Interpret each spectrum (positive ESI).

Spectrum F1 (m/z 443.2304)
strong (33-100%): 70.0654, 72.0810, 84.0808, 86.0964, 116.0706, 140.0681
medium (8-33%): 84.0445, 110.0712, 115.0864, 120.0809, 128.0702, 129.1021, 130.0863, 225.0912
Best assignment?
Low-mass fragments fit 86.0964 C5H12N+, 84.0808 C5H10N+, 70.0654 C4H8N+. Formula: undetermined. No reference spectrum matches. Observed at 2.5 min.

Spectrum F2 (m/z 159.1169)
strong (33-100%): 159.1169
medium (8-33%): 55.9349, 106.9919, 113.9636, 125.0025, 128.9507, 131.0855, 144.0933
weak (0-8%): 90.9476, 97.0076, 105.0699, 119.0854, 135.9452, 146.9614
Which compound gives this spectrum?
Losses from the precursor: C2H4 to 131.0855. Ion formula probably C12H15+. Observed at 2.5 min.

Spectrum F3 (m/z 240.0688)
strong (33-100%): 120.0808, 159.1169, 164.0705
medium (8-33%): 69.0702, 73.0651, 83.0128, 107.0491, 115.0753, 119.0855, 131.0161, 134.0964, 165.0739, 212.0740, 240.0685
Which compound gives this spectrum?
Losses from the precursor: CO to 212.0740. Ion formula probably C11H14NO3S+. Observed at 2.5 min.

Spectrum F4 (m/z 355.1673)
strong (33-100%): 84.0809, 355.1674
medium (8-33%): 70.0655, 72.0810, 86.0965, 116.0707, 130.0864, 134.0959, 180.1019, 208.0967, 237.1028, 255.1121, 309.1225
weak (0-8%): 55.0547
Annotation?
Low-mass fragments fit 86.0965 C5H12N+, 84.0809 C5H10N+, 70.0655 C4H8N+. Candidate ion formulas, none certain: C17H27N2O4S+, score 0.10. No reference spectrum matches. Observed at 2.5 min.

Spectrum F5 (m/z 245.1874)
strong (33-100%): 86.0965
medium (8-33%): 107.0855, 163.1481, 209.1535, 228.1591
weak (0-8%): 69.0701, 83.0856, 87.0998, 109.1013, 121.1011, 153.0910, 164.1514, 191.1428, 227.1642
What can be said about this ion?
[M+H]+ of C12H24N2O3; a weak lead is Leucylleucine, CC(C)CC(N)C(=O)NC(CC(C)C)C(=O)O or something close to it. Class: Carboxylic acids and derivatives. Observed at 2.5 min.
Ranked candidates for C12H24N2O3 [M+H]+: Leucylleucine, CC(C)CC(N)C(=O)NC(CC(C)C)C(=O)O, p=0.07; H-Leu-Ile-OH, CCC(C)C(NC(=O)C(N)CC(C)C)C(=O)O, p=0.05; Isoleucylisoleucine, CCC(C)C(N)C(=O)NC(C(=O)O)C(C)CC, p=0.04; none of these, p=0.84

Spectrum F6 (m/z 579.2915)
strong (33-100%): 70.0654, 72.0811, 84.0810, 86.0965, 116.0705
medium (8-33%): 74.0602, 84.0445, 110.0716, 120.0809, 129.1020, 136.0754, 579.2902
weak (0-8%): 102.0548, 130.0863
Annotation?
Low-mass fragments fit 86.0965 C5H12N+, 84.0810 C5H10N+, 70.0654 C4H8N+. Formula: undetermined. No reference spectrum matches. Observed at 2.5 min.

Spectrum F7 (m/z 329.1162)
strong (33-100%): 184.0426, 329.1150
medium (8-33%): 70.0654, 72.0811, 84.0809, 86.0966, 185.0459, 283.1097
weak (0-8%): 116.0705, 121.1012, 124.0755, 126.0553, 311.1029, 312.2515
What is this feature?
Ion formula probably C14H21N2O5S+. Observed at 2.6 min.

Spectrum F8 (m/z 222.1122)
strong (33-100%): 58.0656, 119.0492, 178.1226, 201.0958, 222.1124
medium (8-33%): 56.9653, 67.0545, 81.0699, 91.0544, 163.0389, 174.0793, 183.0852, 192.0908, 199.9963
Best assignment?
Losses from the precursor: CO2 to 178.1226, C3H9N to 163.0389. Peaks explained: 178.1226 C11H16NO+, 119.0492 C8H7O+. Likely formula C12H15NO3 ([M+H]+, ion C12H16NO3+). Observed at 2.6 min.

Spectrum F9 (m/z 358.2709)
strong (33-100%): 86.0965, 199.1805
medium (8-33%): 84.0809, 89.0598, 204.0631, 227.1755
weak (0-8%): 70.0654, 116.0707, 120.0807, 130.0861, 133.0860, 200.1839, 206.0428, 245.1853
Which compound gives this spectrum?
Fragments: 199.1805 C11H23N2O+, 86.0965 C5H12N+. [M+H]+ of C18H35N3O4; a weak lead is Leu-Leu-Ile, CCC(C)C(NC(=O)C(CC(C)C)NC(=O)C(N)CC(C)C)C(=O)O or something close to it. Observed at 2.6 min.

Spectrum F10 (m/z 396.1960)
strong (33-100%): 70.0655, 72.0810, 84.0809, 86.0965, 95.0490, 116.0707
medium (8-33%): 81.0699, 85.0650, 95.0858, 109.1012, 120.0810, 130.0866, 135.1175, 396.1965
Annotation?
Low-mass fragments fit 86.0965 C5H12N+, 84.0809 C5H10N+, 70.0655 C4H8N+. Candidate ion formulas, none certain: C27H26NO2+, score 0.27. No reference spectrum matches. Observed at 2.6 min.

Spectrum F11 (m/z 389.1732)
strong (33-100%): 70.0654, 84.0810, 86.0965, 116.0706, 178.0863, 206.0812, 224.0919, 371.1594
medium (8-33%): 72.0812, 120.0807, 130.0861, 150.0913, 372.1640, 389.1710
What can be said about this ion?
Low-mass fragments fit 86.0965 C5H12N+, 84.0810 C5H10N+, 70.0654 C4H8N+. Formula: undetermined. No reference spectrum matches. Observed at 2.7 min.

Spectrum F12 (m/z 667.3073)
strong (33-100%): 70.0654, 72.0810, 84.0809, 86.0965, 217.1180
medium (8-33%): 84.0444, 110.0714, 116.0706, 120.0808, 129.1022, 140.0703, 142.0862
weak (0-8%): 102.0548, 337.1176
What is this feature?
Ion formula probably C33H43N6O9+. This spectrum alone may not be enough to confirm it. Observed at 2.7 min.

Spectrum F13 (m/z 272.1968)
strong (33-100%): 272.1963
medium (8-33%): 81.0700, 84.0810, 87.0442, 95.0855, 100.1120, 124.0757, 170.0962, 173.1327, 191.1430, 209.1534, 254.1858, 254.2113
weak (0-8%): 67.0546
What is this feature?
Losses from the precursor: H2O to 254.1858. Ion formula probably C13H26N3O3+. A better scan would help confirm this. Observed at 2.7 min.

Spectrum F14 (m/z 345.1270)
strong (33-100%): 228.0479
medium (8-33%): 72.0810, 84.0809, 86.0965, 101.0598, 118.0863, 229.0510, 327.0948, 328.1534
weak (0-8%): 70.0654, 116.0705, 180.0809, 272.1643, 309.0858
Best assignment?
Low-mass fragments fit 118.0863 C5H12NO2+, 86.0965 C5H12N+, 84.0809 C5H10N+. Formula: undetermined. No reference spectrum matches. Observed at 2.7 min.

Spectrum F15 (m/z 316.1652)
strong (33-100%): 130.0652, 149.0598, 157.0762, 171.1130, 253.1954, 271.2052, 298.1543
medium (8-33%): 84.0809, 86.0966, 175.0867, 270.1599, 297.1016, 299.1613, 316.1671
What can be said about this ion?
Losses from the precursor: H2O to 298.1543, CH2O2 to 270.1599. Likely CC(C)CC1NC(=O)C2CC3(O)c4ccccc4NC3N2C1=O or a close isomer (C17H21N3O3, [M+H]+). Observed at 2.9 min.
Ranked candidates for C17H21N3O3 [M+H]+: CC(C)CC1NC(=O)C2CC3(O)c4ccccc4NC3N2C1=O, p=0.35; CCC(C)C1NC(=O)C2CC3(O)c4ccccc4NC3N2C1=O (in silico), p=0.04; none of these, p=0.61

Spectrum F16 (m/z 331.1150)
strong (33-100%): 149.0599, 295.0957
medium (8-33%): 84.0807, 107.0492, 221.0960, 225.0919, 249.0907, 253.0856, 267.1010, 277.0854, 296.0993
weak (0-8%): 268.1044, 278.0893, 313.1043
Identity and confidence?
Losses from the precursor: 2 H2O to 295.0957. Likely formula C18H18O6 ([M+H]+, ion C18H19O6+). Observed at 2.9 min.
Ranked candidates for C18H18O6 [M+H]+: O=C(O)CCc1ccc(O)c(-c2cc(CCC(=O)O)ccc2O)c1, p=0.25; O=C(O)CCc1ccc(Oc2cc(CCC(=O)O)ccc2O)cc1, p=0.08; none of these, p=0.67

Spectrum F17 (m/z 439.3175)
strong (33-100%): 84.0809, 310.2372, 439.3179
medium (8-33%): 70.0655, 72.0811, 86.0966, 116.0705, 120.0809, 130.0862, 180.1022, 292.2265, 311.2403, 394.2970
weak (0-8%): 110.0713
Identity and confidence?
Losses from the precursor: CH3NO to 394.2970. Low-mass fragments fit 86.0966 C5H12N+, 84.0809 C5H10N+, 70.0655 C4H8N+. Candidate ion formulas, none certain: C24H43N2O5+, score 0.24. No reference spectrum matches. Observed at 2.9 min.

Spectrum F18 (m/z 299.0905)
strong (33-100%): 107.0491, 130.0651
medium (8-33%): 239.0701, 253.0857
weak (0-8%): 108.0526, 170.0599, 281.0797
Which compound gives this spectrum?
Losses from the precursor: CH2O2 to 253.0857. Likely formula C17H14O5 ([M+H]+, ion C17H15O5+). Some main peaks are unassigned, so the spectrum may be mixed. Observed at 3.0 min.

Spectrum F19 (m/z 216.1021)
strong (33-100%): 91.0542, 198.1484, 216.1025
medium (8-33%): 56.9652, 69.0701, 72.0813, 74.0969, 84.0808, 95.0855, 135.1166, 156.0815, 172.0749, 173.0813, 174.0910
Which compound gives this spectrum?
Losses from the precursor: C2H2O to 174.0910, C2H4O2 to 156.0815. Composition C13H14NO2+; not identified further. A better scan would help confirm this. Observed at 3.0 min.

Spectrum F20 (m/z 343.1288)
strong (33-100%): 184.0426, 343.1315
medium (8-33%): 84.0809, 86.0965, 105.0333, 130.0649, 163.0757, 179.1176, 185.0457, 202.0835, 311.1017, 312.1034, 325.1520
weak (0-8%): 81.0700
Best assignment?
Losses from the precursor: CH4O to 311.1017. Low-mass fragments fit 130.0649 C9H8N+, 86.0965 C5H12N+, 84.0809 C5H10N+. Formula: undetermined. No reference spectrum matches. Observed at 3.0 min.

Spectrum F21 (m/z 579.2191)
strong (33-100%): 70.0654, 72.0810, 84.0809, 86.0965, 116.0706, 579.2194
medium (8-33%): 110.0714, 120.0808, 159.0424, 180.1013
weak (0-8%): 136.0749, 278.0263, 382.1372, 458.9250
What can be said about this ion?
Low-mass fragments fit 86.0965 C5H12N+, 84.0809 C5H10N+, 70.0654 C4H8N+. Formula: undetermined. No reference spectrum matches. Observed at 3.0 min.

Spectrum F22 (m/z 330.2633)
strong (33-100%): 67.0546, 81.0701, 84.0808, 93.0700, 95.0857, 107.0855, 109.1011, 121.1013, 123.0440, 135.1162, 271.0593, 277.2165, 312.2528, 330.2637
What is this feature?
Losses from the precursor: H2O to 312.2528. Assigned ions: 277.2165 C18H29O2+, 121.1013 C9H13+, 95.0857 C7H11+, 81.0701 C6H9+. Ion formula probably C18H36NO4+. Observed at 3.0 min.

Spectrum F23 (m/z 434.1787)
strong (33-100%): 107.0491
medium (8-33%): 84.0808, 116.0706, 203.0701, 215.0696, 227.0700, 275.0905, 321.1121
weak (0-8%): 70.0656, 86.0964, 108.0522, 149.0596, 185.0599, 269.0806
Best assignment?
Likely formula C22H24O8 ([M+NH4]+, ion C22H28NO8+). A better scan would help confirm this. Observed at 3.0 min.

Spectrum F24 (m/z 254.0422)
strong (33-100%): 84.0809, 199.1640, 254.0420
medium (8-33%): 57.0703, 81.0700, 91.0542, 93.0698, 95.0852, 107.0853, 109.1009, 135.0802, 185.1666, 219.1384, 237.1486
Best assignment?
Low-mass fragments fit 91.0542 C7H7+, 84.0809 C5H10N+, 57.0703 C4H9+. Formula: undetermined. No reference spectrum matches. Observed at 3.0 min.

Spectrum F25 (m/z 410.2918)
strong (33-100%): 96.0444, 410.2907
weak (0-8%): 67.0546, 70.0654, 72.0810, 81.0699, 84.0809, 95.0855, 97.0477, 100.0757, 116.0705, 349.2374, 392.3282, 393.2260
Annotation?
Low-mass fragments fit 84.0809 C5H10N+. Candidate ion formulas, none certain: C23H40NO5+, score 0.17. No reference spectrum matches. Observed at 3.2 min.

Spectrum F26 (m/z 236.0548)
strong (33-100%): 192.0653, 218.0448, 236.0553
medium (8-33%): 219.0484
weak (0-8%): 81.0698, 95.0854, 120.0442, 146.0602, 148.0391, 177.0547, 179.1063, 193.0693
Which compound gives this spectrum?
Losses from the precursor: H2O to 218.0448, CO2 to 192.0653. Likely formula C11H9NO5 ([M+H]+, ion C11H10NO5+). Observed at 3.2 min.

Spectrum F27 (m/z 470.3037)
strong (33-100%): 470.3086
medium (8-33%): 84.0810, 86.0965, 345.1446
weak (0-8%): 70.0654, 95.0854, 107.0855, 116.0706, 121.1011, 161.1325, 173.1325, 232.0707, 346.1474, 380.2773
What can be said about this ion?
Low-mass fragments fit 107.0855 C8H11+, 86.0965 C5H12N+, 84.0810 C5H10N+. Formula: undetermined. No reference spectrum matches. Observed at 3.3 min.

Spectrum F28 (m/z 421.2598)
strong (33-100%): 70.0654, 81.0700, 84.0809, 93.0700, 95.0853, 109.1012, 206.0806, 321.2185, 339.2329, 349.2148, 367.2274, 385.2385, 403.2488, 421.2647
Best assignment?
Losses from the precursor: H2O to 403.2488, 2 H2O to 385.2385. Candidate ion formulas, none certain: C25H33N4O2+, score 0.62. The first would be C25H32N4O2 as [M+H]+. Assuming C25H33N4O2+: fragment formulas: 403.2488 C25H31N4O+, 385.2385 C25H29N4+, 95.0853 C7H11+, 84.0809 C5H10N+. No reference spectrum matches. Observed at 3.3 min.

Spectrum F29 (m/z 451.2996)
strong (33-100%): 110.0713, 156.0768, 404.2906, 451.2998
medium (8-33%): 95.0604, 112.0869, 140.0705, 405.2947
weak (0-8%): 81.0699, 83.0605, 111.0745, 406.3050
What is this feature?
Ion formula probably C24H40N3O5+. What was isolated is the M+1 isotope of that ion. Observed at 3.3 min.

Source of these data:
Sample origin: Mus musculus
Instrument: Q Exactive
Method: C18 UHPLC, Q Exactive, positive mode
Material: feces
Strain: C57BL/6N
Data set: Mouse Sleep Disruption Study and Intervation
Keywords: Sleep Disruption
Accession: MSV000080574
